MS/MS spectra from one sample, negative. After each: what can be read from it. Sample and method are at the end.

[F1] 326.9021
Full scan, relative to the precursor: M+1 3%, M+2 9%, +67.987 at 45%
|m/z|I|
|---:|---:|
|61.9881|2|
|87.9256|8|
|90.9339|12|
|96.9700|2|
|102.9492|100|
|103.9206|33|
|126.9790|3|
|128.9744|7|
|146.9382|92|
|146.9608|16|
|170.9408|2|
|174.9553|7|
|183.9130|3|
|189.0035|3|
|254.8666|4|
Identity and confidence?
Likely inorganic or metal-containing ion. (p = 0.80). tR 2.4 min. Collision energy 40.

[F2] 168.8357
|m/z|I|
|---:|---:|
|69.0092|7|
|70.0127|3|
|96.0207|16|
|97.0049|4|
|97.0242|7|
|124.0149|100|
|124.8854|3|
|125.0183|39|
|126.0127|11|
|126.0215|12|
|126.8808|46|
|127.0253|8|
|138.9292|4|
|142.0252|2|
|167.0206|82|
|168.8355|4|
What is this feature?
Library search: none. No formula scored well. The spectrum may be mixed. tR 2.4 min. Collision energy 40.

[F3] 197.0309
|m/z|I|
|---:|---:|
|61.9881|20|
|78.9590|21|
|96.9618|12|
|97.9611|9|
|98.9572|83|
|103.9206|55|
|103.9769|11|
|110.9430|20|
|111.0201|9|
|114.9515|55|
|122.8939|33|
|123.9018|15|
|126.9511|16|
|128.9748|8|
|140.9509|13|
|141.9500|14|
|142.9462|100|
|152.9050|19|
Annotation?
Likely inorganic or metal-containing ion. (p = 0.65) The spectrum may be mixed. tR 2.4 min. Collision energy 40.

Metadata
Source: Caenorhabditis elegans
Run details: method: negative mode; fraction: 4-4.5 min; treatment: heat shock; fractionation: fraction 4-4.5 min
Study: Heatshock response of C. elegans using IROA (II)
